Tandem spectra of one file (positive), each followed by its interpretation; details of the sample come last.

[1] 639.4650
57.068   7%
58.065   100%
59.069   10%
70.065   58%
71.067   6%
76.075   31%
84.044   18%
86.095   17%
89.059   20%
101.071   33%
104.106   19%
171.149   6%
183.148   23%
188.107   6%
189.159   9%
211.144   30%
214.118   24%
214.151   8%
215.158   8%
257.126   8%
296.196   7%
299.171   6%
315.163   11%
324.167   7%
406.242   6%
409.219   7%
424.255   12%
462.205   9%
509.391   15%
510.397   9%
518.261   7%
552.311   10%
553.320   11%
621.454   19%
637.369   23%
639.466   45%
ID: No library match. No confident formula. Precursor loses H2O to 621.454. Low-mass fragments fit 101.071 C4H9N2O+, 89.059 C4H9O2+, 86.095 C5H12N+, 84.044 C4H6NO+, 76.075 C3H10NO+, 70.065 C4H8N+, 58.065 C3H8N+. RT = 611 s

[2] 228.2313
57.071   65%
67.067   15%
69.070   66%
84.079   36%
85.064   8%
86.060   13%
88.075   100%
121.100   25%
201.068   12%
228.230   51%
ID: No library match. Tentative formulas, best first: C14H30NO+ (64% of fragment height). If right, neutral C14H29NO, [M+H]+. If C14H30NO+: fragments: 88.075 C4H10NO+, 86.060 C4H8NO+, 85.064 C5H9O+, 69.070 C5H9+, 57.071 C4H9+. RT = 619 s

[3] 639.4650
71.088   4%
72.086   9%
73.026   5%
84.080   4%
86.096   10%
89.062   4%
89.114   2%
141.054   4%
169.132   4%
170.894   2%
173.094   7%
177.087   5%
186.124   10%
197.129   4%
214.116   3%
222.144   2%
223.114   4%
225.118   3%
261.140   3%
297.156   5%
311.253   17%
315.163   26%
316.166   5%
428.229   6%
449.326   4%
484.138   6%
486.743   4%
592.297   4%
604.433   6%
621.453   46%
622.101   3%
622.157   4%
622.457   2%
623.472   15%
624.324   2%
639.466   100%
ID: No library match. No confident formula. Precursor loses H2O to 621.453. Low-mass fragments fit 86.096 C5H12N+, 84.080 C5H10N+. RT = 639 s

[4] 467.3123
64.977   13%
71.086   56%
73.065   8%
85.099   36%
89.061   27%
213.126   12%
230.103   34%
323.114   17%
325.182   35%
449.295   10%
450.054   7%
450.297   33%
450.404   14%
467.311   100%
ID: Ion formula probably C23H48O7P+. This scan alone may not settle the call. RT = 644 s

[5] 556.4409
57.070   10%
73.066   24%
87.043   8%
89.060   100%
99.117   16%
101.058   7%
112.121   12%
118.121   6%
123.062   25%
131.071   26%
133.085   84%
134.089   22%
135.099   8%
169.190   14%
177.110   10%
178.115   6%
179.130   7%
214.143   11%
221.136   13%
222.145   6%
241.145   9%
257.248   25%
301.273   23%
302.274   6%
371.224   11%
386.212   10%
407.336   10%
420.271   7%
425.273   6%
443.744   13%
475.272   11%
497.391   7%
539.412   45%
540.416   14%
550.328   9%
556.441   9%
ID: C28H62NO9+; most likely C28H58O9 as [M+NH4]+. No structure assigned. Class: Organooxygen compounds. RT = 655 s.
Fragment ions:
- 556.441 precursor
- 539.412 C28H59O9+
- 407.336 C22H47O6+
- 301.273 C18H37O3+
- 257.248 C16H33O2+
- 241.145 C13H21O4+
- 214.143 C11H20NO3+
- 133.085 C6H13O3+
- 99.117 C7H15+
- 89.060 C4H9O2+
- 87.043 C4H7O2+
- 57.070 C4H9+
Chance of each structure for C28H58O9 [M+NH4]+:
- Octaethylene glycol monododecyl ether, CCCCCCCCCCCCOCCOCCOCCOCCOCCOCCOCCOCCO (0.49)
- CCCCCCOCCOCCOCCOCCOCCOCCOCCOCCOCCCCCC (0.03)
- other (0.48)

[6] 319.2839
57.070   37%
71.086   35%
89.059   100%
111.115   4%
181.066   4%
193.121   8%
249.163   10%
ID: Likely Triethylene Glycol Monododecyl Ether, CCCCCCCCCCCCOCCOCCOCCO or a close isomer (C18H38O4, [M+H]+). Class: Organooxygen compounds. RT = 666 s.
Fragment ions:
- 71.086 C5H11+
- 57.070 C4H9+
Chance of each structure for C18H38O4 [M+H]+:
- Triethylene Glycol Monododecyl Ether, CCCCCCCCCCCCOCCOCCOCCO (0.73)
- other (0.27)

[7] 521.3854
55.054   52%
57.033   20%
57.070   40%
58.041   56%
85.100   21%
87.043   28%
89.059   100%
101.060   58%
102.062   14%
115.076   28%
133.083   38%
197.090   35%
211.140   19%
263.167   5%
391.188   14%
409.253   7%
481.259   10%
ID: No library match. No confident formula. Low-mass fragments fit 115.076 C6H11O2+, 101.060 C5H9O2+, 89.059 C4H9O2+, 87.043 C4H7O2+, 85.100 C6H13+, 57.070 C4H9+, 57.033 C3H5O+, 55.054 C4H7+. RT = 689 s

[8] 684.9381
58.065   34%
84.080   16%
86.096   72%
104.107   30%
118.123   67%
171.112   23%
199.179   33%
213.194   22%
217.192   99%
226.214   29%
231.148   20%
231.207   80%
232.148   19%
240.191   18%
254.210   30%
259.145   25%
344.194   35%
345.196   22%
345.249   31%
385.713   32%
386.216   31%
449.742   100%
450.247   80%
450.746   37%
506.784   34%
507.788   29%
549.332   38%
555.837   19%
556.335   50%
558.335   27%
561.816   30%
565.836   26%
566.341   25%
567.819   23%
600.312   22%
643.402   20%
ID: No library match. No confident formula. Low-mass fragments fit 118.123 C6H16NO+, 104.107 C5H14NO+, 86.096 C5H12N+, 84.080 C5H10N+, 58.065 C3H8N+. RT = 693 s

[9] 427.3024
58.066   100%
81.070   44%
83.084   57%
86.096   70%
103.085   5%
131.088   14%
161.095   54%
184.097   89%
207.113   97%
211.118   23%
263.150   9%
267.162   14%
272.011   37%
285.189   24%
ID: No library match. No confident formula. Low-mass fragments fit 86.096 C5H12N+, 81.070 C6H9+. RT = 695 s

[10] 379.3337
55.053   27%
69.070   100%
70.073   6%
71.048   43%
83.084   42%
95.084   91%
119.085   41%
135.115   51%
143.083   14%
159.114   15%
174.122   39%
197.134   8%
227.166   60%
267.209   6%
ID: The ion is C28H43+. This scan alone may not settle the call. Some main peaks are unassigned, so the spectrum may be mixed. RT = 696 s

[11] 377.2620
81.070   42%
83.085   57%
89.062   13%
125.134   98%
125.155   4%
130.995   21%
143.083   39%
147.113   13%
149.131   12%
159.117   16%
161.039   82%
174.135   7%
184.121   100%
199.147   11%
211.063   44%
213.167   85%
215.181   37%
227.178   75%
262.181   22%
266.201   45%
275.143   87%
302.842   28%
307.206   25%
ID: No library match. No confident formula. Low-mass fragments fit 159.117 C12H15+, 83.085 C6H11+, 81.070 C6H9+. RT = 703 s

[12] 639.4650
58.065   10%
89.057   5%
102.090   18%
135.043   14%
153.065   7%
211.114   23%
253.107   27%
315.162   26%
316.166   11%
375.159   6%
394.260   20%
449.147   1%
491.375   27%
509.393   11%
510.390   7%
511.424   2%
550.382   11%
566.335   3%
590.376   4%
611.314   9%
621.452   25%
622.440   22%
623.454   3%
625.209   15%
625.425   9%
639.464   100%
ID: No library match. No confident formula. Precursor loses NH3 to 622.440, H2O to 621.452. Low-mass fragments fit 58.065 C3H8N+. RT = 705 s

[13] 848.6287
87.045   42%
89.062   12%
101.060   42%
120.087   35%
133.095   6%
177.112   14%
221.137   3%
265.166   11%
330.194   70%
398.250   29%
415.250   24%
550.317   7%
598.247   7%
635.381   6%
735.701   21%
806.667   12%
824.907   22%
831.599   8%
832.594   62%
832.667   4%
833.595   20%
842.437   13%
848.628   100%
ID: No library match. No confident formula. Precursor loses NH3 to 831.599. Low-mass fragments fit 87.045 C4H7O2+. RT = 705 s

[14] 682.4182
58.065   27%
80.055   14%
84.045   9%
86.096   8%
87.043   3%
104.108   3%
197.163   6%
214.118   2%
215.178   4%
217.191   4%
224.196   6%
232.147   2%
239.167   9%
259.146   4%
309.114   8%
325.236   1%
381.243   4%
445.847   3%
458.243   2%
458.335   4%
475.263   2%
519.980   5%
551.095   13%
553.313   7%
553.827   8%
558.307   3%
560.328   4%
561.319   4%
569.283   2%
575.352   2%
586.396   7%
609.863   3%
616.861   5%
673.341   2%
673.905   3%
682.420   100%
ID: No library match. No confident formula. Low-mass fragments fit 104.108 C5H14NO+, 87.043 C4H7O2+, 86.096 C5H12N+, 84.045 C4H6NO+, 58.065 C3H8N+. RT = 713 s

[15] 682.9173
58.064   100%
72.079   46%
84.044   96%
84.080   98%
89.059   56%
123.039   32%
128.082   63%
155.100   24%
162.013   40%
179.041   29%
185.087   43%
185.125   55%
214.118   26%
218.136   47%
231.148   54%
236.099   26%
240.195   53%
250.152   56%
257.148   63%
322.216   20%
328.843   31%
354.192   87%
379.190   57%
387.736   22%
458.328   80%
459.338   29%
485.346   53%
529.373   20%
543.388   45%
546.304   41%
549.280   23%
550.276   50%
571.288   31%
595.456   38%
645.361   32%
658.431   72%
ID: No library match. No confident formula. Low-mass fragments fit 89.059 C4H9O2+, 84.080 C5H10N+, 84.044 C4H6NO+, 58.064 C3H8N+. RT = 714 s

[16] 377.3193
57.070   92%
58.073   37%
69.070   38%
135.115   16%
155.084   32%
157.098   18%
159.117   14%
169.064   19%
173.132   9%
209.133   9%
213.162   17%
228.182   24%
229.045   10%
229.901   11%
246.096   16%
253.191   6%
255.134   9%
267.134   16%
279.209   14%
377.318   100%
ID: Ion formula probably C28H41+. Another ion of the same compound would help confirm this. RT = 717 s.
Fragment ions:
- 377.318 precursor
- 279.209 C21H27+
- 213.162 C16H21+
- 209.133 C16H17+
- 173.132 C13H17+
- 159.117 C12H15+
- 155.084 C12H11+
- 69.070 C5H9+
- 57.070 C4H9+

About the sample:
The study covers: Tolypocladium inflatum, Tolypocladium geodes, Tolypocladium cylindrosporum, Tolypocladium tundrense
Instrument: 6545 Q-TOF LC/MS
Preparation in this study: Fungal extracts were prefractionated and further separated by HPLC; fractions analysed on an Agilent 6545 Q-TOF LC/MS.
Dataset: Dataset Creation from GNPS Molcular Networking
